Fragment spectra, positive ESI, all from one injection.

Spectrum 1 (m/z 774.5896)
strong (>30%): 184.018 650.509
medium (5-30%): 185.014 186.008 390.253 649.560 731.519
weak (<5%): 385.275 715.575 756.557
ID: Ion formula probably C46H80NO8+. A better scan would help confirm this. Much of the strong signal is not assigned to this ion. tR 1194 s.

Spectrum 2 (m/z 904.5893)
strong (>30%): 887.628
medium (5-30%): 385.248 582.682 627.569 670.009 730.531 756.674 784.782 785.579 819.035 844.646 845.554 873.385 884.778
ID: Ion formula probably C47H87NO13P+. Much of the strong signal is not assigned to this ion. tR 1015 s.

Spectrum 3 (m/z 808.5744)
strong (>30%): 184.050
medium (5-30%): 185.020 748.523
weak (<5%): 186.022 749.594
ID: Ion formula probably C46H81NO8P+. What was isolated is the M+2 isotope of that ion. tR 1045 s.

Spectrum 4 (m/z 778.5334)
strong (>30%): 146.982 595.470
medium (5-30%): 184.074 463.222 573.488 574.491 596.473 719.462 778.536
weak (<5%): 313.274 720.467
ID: Ion formula probably C42H78NNaO8P+. Class: Glycerophospholipids. tR 1066 s.
Assigned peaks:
  m/z 146.982 C2H5NaO4P+
  m/z 313.274 C19H37O3+
  m/z 463.222 C23H37NaO6P+
  m/z 719.462 C39H69NaO8P+
  m/z 778.536 C42H78NNaO8P+ precursor

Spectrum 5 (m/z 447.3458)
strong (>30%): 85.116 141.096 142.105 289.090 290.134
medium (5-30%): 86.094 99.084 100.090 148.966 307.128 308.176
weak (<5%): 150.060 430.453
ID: Ion formula probably C28H47O4+. A better scan would help confirm this. Much of the strong signal is not assigned to this ion. tR 999 s.

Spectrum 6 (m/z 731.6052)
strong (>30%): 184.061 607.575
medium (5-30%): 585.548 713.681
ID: Ion formula probably C41H84N2O6P+. tR 1190 s.

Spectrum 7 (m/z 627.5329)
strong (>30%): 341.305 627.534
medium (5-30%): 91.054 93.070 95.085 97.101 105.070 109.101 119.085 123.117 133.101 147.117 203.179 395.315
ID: Ion formula probably C41H71O4+. tR 1256 s.
Assigned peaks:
  m/z 91.054 C7H7+
  m/z 93.070 C7H9+
  m/z 95.085 C7H11+
  m/z 97.101 C7H13+
  m/z 105.070 C8H9+
  m/z 109.101 C8H13+
  m/z 119.085 C9H11+
  m/z 123.117 C9H15+
  m/z 133.101 C10H13+
  m/z 147.117 C11H15+
  m/z 203.179 C15H23+
  m/z 341.305 C21H41O3+
  m/z 395.315 C24H43O4+
  m/z 627.534 C41H71O4+ precursor

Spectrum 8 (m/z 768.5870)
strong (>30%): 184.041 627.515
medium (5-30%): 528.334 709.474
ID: Ion formula probably C44H83NO7P+. A better scan would help confirm this. tR 1221 s.

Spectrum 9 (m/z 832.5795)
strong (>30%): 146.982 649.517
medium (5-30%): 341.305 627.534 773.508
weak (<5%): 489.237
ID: Tentatively the lipid PC 38:4 (C46H84NO8P, [M+Na]+). tR 1238 s.
Assigned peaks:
  m/z 146.982 C2H5NaO4P+
  m/z 341.305 C21H41O3+
  m/z 489.237 C25H39NaO6P+
  m/z 773.508 C43H75NaO8P+

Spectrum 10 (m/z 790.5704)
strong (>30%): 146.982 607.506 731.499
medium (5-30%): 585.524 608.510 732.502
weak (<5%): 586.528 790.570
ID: C44H82NNaO7P+; most likely C44H82NO7P as [M+Na]+. No structure assigned. Class: Glycerophospholipids. tR 1190 s.
Assigned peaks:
  m/z 146.982 C2H5NaO4P+
  m/z 731.499 C41H73NaO7P+
  m/z 790.570 C44H82NNaO7P+ precursor

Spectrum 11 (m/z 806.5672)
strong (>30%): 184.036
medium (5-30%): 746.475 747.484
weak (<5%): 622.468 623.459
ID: C46H81NO8P+; most likely C46H80NO8P as [M+H]+. No structure assigned. tR 1069 s.
Assigned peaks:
  m/z 184.036 C4H11NO5P+

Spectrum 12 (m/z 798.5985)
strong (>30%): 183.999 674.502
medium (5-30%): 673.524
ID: Ion formula probably C45H85NO8P+. A better scan would help confirm this. tR 1201 s.

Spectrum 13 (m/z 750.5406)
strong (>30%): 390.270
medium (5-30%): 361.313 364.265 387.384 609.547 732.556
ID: Ion formula C43H77NO7P+; adduct and structure open. Class: Glycerophospholipids. A better scan would help confirm this. tR 1209 s.
Assigned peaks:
  m/z 387.384 C24H51O3+

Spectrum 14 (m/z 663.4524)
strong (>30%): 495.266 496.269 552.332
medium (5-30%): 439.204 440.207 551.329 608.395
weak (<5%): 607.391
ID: Likely Tris(2,4-di-tert-butylphenyl)phosphate, CC(C)(C)c1ccc(OP(=O)(Oc2ccc(C(C)(C)C)cc2C(C)(C)C)Oc2ccc(C(C)(C)C)cc2C(C)(C)C)c(C(C)(C)C)c1 (C42H63O4P, [M+H]+). tR 1258 s.

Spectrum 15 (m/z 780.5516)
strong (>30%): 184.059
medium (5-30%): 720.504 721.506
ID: Ion formula probably C44H79NO8P+. A better scan would help confirm this. tR 1021 s.

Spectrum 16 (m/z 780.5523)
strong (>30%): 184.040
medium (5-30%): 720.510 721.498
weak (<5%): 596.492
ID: C44H79NO8P+; most likely C44H78NO8P as [M+H]+. No structure assigned. tR 1048 s.
Assigned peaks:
  m/z 184.040 C11H6NO2+
  m/z 720.510 C42H73O7P+•

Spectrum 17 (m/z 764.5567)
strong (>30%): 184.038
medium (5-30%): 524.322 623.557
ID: Tentatively the lipid PC 36:4 (C44H80NO8P, [M+H-H2O]+). A better scan would help confirm this. tR 1093 s.
Assigned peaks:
  m/z 184.038 C4H11NO5P+

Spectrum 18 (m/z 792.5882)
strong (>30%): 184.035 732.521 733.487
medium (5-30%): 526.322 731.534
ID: Ion formula probably C46H83NO7P+. A better scan would help confirm this. Much of the strong signal is not assigned to this ion. tR 1185 s.

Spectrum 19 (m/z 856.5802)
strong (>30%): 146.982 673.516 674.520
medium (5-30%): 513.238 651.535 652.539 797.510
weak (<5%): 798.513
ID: Tentatively the lipid PC 40:6 (C48H84NO8P, [M+Na]+). tR 1203 s.
Assigned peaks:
  m/z 146.982 C2H5NaO4P+
  m/z 513.238 C27H39NaO6P+
  m/z 797.510 C45H75NaO8P+

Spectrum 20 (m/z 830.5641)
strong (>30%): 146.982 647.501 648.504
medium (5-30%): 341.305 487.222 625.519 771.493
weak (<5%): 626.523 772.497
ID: C46H82NNaO8P+; most likely C46H82NO8P as [M+Na]+. No structure assigned. Class: Glycerophospholipids. tR 1156 s.
Assigned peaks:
  m/z 146.982 C2H5NaO4P+
  m/z 341.305 C21H41O3+
  m/z 487.222 C25H37NaO6P+
  m/z 771.493 C43H73NaO8P+

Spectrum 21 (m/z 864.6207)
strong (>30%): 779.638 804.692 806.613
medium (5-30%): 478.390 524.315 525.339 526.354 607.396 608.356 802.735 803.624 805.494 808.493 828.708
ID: Ion formula probably C46H90NO11S+. A better scan would help confirm this. tR 1035 s.

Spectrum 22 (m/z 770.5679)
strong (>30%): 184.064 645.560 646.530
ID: Ion formula probably C43H81NO8P+. Class: Glycerophospholipids. tR 1082 s.
Assigned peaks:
  m/z 645.560 C38H78O5P+

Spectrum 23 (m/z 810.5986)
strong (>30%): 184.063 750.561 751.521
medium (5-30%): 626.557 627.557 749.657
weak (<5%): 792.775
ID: Ion formula probably C46H85NO8P+. tR 1251 s.

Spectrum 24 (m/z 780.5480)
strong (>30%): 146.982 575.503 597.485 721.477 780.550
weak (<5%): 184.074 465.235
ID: C42H80NNaO8P+; most likely C42H80NO8P as [M+Na]+. No structure assigned. Class: Glycerophospholipids. tR 1134 s.
Assigned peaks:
  m/z 146.982 C2H5NaO4P+
  m/z 721.477 C39H71NaO8P+
  m/z 780.550 C42H80NNaO8P+ precursor

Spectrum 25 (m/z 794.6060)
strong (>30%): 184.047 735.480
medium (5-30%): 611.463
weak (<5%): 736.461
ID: Ion formula C46H85NO7P+; adduct and structure open. A better scan would help confirm this. Much of the strong signal is not assigned to this ion. tR 1190 s.

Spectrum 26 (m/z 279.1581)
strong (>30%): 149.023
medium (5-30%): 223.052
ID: C16H23O4+; most likely C16H22O4 as [M+H]+. No structure assigned. tR 1216 s.
Assigned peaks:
  m/z 149.023 C8H5O3+
Candidates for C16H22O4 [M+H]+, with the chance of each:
  Dibutyl phthalate, CCCCOC(=O)c1ccccc1C(=O)OCCCC: 0.27
  Diisobutyl phthalate, CC(C)COC(=O)c1ccccc1C(=O)OCC(C)C: 0.07
  Octyl hydrogen phthalate, CCCCCCCCOC(=O)c1ccccc1C(=O)O: 0.06
  something else: 0.60

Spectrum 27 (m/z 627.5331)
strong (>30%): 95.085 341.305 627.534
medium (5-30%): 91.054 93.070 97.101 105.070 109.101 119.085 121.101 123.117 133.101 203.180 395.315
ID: Ion formula probably C41H71O4+. tR 1021 s.
Assigned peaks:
  m/z 91.054 C7H7+
  m/z 93.070 C7H9+
  m/z 95.085 C7H11+
  m/z 97.101 C7H13+
  m/z 105.070 C8H9+
  m/z 109.101 C8H13+
  m/z 119.085 C9H11+
  m/z 121.101 C9H13+
  m/z 123.117 C9H15+
  m/z 133.101 C10H13+
  m/z 203.180 C15H23+
  m/z 341.305 C21H41O3+
  m/z 395.315 C24H43O4+
  m/z 627.534 C41H71O4+ precursor

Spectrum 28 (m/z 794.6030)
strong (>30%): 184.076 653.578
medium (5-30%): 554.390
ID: Ion formula probably C46H85NO7P+. Class: Glycerophospholipids. tR 1253 s.
Assigned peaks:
  m/z 184.076 C12H10NO+

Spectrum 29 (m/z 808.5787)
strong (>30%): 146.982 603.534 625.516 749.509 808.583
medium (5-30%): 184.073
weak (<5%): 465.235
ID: Ion formula probably C44H84NNaO8P+. Class: Glycerophospholipids. tR 1253 s.
Assigned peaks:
  m/z 146.982 C2H5NaO4P+
  m/z 749.509 C41H75NaO8P+
  m/z 808.583 C44H84NNaO8P+ precursor

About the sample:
Organism or sample type: Homo sapiens
Method: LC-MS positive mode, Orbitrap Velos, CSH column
Material: plasma
Extract: modified Folch chloroform/methanol
Dataset: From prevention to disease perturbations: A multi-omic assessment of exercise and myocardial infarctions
